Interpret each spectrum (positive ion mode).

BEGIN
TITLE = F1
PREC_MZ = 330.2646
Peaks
98.9853   1000; 163.0751   841 "C10H11O2+"; 133.0664   770; 105.0711   657 "C8H9+"; 107.0495   556 "C7H7O+"
121.0644   296 "C8H9O+"; 277.2196   289; 95.0855   221 "C7H11+"; 91.0553   208 "C7H7+"; 79.0564   186
277.2027   174; 67.0570   163; 189.0911   155; 77.0391   152 "C6H5+"; 109.0995   146
189.1249   144; 81.0712   141; 177.0903   139 "C11H13O2+"; 107.0860   135 "C8H11+"; 167.0862   135
119.0850   133 "C9H11+"; 93.0705   126 "C7H9+"
END
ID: Ion formula probably C18H36NO4+. (p = 0.77). RT 5.5 min.

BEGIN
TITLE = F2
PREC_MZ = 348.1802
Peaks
133.0660   1000 "C9H9O+"; 107.0487   737 "C7H7O+"; 105.0696   593 "C8H9+"; 98.9841   424; 163.0719   420
145.0637   350; 121.0637   212; 181.0822   208; 91.0570   185; 147.0797   94 "C10H11O+"
131.0481   89; 57.0370   88; 211.0746   56; 176.9916   51; 171.0813   51 "C12H11O+"
END
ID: Tentatively OCC(O)COc1ccc(Cc2ccc(OCC3CO3)cc2)cc1 (C19H22O5, [M+NH4]+). This scan alone may not settle the call. (p = 0.56). RT 5.5 min.
Structure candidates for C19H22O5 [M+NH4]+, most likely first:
  OCC(O)COc1ccc(Cc2ccc(OCC3CO3)cc2)cc1, p=56%
  something else, p=44%

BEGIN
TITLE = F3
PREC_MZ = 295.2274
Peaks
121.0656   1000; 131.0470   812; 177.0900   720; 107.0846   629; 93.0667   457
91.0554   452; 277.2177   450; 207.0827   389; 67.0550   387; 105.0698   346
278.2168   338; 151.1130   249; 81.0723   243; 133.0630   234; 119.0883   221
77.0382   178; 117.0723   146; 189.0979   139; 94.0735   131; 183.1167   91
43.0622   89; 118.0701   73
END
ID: Neutral losses: H2O to 277.2177. Low-mass fragments fit 121.0656 C8H9O+, 105.0698 C8H9+, 77.0382 C6H5+, 67.0550 C5H7+. RT 5.6 min.

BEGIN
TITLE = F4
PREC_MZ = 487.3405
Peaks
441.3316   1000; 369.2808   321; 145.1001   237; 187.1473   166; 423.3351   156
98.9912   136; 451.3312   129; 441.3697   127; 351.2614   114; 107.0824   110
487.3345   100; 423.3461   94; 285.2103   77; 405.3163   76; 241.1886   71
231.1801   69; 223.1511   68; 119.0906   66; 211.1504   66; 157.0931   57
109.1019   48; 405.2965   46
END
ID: Ion formula probably C30H47O5+. This scan alone may not settle the call. RT 5.6 min.

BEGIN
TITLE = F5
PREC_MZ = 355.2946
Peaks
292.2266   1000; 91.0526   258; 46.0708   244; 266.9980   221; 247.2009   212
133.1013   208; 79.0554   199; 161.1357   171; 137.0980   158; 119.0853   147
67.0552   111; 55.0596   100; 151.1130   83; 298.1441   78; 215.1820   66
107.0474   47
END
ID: Low-mass fragments fit 133.1013 C10H13+, 119.0853 C9H11+, 79.0554 C6H7+, 67.0552 C5H7+. Ranked ion formulas (unconfirmed): C20H39N2O3+ (score 0.48, explains 46%). RT 5.6 min.

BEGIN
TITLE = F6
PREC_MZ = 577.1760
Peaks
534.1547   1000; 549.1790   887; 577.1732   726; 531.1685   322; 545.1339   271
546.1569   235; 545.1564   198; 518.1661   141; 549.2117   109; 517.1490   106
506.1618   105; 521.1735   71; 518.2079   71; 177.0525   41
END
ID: Neutral losses: CO to 549.1790, CH2O2 to 531.1685. RT 5.6 min.

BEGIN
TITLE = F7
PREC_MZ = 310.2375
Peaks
275.1986   1000; 293.2145   603; 151.1108   494 "C10H15O+"; 95.0855   425 "C7H11+"; 137.0966   374 "C9H13O+"
99.0804   359 "C6H11O+"; 292.2297   345; 91.0546   264 "C7H7+"; 95.0482   262 "C6H7O+"; 177.1272   223 "C12H17O+"
223.1230   201; 109.1010   193 "C8H13+"; 293.2022   187; 163.1124   183 "C11H15O+"; 310.2367   178 "C18H32NO3+ precursor"
119.0850   174 "C9H11+"; 81.0695   159 "C6H9+"; 71.0852   149 "C5H11+"; 67.0554   137 "C5H7+"; 93.0688   129
149.0926   123; 121.0964   111
END
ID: Ion formula C18H32NO3+; adduct and structure open. (p = 1.00). RT 5.6 min.

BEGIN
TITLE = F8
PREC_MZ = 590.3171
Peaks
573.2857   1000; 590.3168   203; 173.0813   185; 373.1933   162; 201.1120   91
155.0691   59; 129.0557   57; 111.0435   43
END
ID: Likely formula C28H44O12 ([M+NH4]+, ion C28H48NO12+). RT 5.6 min.

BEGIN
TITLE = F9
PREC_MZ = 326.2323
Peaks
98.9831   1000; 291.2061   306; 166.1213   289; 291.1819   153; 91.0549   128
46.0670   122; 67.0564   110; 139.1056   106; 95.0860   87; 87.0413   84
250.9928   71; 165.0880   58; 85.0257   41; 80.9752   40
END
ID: Ion formula probably C18H32NO4+. Some main peaks are unassigned, so the spectrum may be mixed. RT 5.6 min.

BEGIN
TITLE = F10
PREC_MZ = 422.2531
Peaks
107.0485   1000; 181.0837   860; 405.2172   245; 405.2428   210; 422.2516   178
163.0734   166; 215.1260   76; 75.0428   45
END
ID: Ion formula C23H36NO6+; adduct and structure open. This scan alone may not settle the call. RT 5.6 min.

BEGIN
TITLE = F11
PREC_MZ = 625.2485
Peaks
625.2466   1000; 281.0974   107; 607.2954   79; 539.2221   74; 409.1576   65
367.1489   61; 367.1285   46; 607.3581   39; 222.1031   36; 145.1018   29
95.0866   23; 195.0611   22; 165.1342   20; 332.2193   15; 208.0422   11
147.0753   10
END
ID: Low-mass fragments fit 145.1018 C11H13+, 95.0866 C7H11+. RT 5.6 min.

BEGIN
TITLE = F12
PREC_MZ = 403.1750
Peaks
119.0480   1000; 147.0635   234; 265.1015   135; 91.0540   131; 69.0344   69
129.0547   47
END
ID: Ion formula probably C22H27O7+. Another ion of the same compound would help confirm this. RT 5.7 min.

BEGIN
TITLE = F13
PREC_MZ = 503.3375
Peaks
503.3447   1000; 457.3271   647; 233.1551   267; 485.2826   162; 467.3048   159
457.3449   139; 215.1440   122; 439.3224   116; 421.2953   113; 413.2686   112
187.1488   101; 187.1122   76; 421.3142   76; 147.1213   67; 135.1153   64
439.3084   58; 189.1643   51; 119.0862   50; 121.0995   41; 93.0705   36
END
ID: Neutral losses: CH2O2 + H2O to 439.3224. Low-mass fragments fit 119.0862 C9H11+, 93.0705 C7H9+. RT 5.7 min.

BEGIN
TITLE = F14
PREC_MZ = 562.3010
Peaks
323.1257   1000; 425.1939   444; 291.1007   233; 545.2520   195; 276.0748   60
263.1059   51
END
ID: Ion formula probably C30H44NO9+. Some main peaks are unassigned, so the spectrum may be mixed. RT 5.7 min.

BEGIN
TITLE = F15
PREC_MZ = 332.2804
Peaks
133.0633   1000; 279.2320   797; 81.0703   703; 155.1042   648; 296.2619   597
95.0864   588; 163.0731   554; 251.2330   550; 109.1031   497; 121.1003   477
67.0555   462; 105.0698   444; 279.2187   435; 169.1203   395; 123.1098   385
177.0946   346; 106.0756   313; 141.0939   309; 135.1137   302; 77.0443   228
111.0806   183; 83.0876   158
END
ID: Ion formula probably C18H38NO4+. RT 5.7 min.

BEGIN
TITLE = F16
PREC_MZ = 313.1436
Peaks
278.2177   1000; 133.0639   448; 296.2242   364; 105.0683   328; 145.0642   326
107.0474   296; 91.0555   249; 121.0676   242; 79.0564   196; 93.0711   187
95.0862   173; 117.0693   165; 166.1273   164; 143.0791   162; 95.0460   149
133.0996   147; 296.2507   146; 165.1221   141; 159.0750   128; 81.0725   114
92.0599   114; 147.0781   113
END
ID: Ion formula C19H21O4+; adduct and structure open. This scan alone may not settle the call. Some main peaks are unassigned, so the spectrum may be mixed. RT 5.7 min.

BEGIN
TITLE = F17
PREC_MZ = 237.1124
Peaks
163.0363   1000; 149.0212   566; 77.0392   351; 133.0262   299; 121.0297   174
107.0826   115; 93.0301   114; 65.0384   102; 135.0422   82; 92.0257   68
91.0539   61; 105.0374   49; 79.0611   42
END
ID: Ion formula C13H17O4+; adduct and structure open. This scan alone may not settle the call. Some main peaks are unassigned, so the spectrum may be mixed. RT 5.7 min.

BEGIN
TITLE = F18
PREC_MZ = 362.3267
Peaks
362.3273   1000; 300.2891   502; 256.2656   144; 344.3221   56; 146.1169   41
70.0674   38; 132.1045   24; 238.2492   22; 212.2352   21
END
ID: Ranked ion formulas (unconfirmed): C20H44NO4+ (score 0.47, explains 43%). RT 5.7 min.

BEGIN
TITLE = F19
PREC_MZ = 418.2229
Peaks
119.0850   1000 "C9H11+"; 105.0703   669 "C8H9+"; 121.0637   332; 135.0819   314; 401.2040   292
93.0717   251; 401.1900   207; 107.0868   183; 281.1378   175 "C15H21O5+"; 201.1131   162 "C10H17O4+"
129.0540   142 "C6H9O3+"; 272.1312   137; 111.0434   132 "C6H7O2+"; 121.0738   115; 147.0614   114
81.0336   112 "C5H5O+"; 91.0549   99 "C7H7+"; 267.1239   68 "C14H19O5+"; 101.0587   63 "C5H9O2+"; 69.0347   52
67.0553   51 "C5H7+"
END
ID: Likely formula C23H28O6 ([M+NH4]+, ion C23H32NO6+). (p = 0.86). RT 5.7 min.
Structure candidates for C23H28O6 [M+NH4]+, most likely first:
  Cc1ccc(C2OCC3OC(c4ccc(C)c(C)c4)OC(C(O)CO)C3O2)cc1, p=9%
  CCc1ccc(C2OC3COC(c4ccc(C)cc4)OC3C(C(O)CO)O2)cc1, p=6%
  Cc1ccc(C2OC3COC(c4ccc(C)c(C)c4)OC3C(C(O)CO)O2)cc1, p=4%
  CCc1ccc(C2OCC3OC(c4ccc(C)cc4)OC(C(O)CO)C3O2)cc1, p=3%
  something else, p=78%

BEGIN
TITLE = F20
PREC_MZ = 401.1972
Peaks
119.0857   1000 "C9H11+"; 105.0694   509 "C8H9+"; 121.0654   223 "C8H9O+"; 91.0520   149; 119.0948   135
111.0458   99; 107.0825   97; 135.0820   73; 55.0543   69 "C4H7+"
END
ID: Tentatively CCc1ccc(C2OC3COC(c4ccc(C)cc4)OC3C(C(O)CO)O2)cc1 or a related isomer (C23H28O6, [M+H]+). (p = 0.50). RT 5.7 min.
Structure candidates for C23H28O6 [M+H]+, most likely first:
  CCc1ccc(C2OC3COC(c4ccc(C)cc4)OC3C(C(O)CO)O2)cc1, p=18%
  CCc1ccc(C2OCC3OC(c4ccc(C)cc4)OC(C(O)CO)C3O2)cc1, p=13%
  Cc1ccc(C2OCC3OC(c4ccc(C)c(C)c4)OC(C(O)CO)C3O2)cc1, p=10%
  Cc1ccc(C2OC3COC(c4ccc(C)c(C)c4)OC3C(C(O)CO)O2)cc1, p=6%
  something else, p=53%

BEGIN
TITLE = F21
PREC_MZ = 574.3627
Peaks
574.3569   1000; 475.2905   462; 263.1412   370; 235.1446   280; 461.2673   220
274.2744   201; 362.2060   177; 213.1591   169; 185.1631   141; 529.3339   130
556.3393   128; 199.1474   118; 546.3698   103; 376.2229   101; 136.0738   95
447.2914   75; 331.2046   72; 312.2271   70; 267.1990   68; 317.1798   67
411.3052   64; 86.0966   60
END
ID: Neutral losses: CO to 546.3698. Low-mass fragments fit 86.0966 C5H12N+. RT 5.8 min.

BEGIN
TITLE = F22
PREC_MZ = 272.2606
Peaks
254.2467   1000 "C16H32NO+"; 272.2572   218 "C16H34NO2+ precursor"; 100.0758   183 "C5H10NO+"; 86.0604   73 "C4H8NO+"; 236.2035   42
END
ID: Likely formula C16H33NO2 ([M+H]+, ion C16H34NO2+). (p = 0.79). RT 5.8 min.
Structure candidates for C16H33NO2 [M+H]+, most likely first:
  CCCCCCCCCCCCN1CCOC(O)C1 (in silico), p=11%
  something else, p=89%

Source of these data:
Source given for the study: unidentified soil organisms
Mass spectrometer: TripleTOF 5600
Method: positive mode, TripleTOF 5600
Material: soil
Project: Nitrogen deposition soil samples
